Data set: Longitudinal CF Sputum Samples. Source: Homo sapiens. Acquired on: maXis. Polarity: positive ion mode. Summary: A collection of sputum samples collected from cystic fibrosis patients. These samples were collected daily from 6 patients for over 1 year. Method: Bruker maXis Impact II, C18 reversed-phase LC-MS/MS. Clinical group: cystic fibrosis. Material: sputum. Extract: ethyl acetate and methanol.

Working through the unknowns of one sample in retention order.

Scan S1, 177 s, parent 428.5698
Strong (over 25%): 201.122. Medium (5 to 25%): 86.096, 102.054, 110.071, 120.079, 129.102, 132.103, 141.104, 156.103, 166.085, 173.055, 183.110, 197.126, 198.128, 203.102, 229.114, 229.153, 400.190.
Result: Small ions: 156.103 C8H14NO2+, 102.054 C4H8NO2+, 86.096 C5H12N+. No confident formula. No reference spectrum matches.

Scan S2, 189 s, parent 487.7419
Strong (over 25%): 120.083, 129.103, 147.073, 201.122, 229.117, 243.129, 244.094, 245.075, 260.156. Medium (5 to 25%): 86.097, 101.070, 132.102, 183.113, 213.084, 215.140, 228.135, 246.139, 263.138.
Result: Small ions: 129.103 C6H13N2O+, 101.070 C4H9N2O+, 86.097 C5H12N+. Often a marker: 86.097 (leucine or isoleucine immonium); isomers are possible. No confident formula. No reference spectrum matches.

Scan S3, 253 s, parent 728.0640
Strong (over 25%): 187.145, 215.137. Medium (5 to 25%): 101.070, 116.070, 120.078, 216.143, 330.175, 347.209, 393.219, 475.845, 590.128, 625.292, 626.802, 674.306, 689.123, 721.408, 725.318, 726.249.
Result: Small ions: 116.070 C5H10NO2+, 101.070 C4H9N2O+. No confident formula. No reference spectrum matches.

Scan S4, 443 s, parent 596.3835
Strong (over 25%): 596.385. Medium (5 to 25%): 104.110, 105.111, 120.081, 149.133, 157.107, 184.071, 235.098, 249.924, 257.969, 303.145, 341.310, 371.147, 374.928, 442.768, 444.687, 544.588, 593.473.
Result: Small ions: 149.133 C11H17+, 120.081 C8H10N+. Often a marker: 120.081 (phenylalanine immonium); isomers are possible. No confident formula. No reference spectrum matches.

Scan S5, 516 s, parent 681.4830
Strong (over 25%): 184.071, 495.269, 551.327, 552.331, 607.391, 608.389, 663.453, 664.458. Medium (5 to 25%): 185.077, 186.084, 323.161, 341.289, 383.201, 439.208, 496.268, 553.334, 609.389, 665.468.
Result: Tentative composition C42H67NO4P+. The selected precursor is its M+1 isotope peak. Confidence 0.80.

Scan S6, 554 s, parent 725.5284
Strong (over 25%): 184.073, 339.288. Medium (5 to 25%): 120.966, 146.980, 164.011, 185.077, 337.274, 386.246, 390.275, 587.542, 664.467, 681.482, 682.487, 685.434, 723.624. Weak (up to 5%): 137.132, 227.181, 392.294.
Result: Tentative composition C41H75NO7P+. The selected precursor is its M+1 isotope peak. Confidence 0.72.

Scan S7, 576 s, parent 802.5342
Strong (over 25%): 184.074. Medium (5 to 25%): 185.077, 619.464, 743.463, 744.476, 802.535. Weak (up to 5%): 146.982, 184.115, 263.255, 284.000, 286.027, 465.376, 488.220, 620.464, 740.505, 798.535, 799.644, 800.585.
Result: Likely formula C46H76NO8P ([M+H]+, ion C46H77NO8P+). Confidence 0.75.
Assigned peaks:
- 743.463 C43H68O8P+
- 802.535 C46H77NO8P+ precursor

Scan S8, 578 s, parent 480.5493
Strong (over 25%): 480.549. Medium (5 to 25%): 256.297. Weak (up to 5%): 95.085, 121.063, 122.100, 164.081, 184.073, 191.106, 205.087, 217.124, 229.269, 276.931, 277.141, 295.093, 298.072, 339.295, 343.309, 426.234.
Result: Tentative composition C33H70N+.
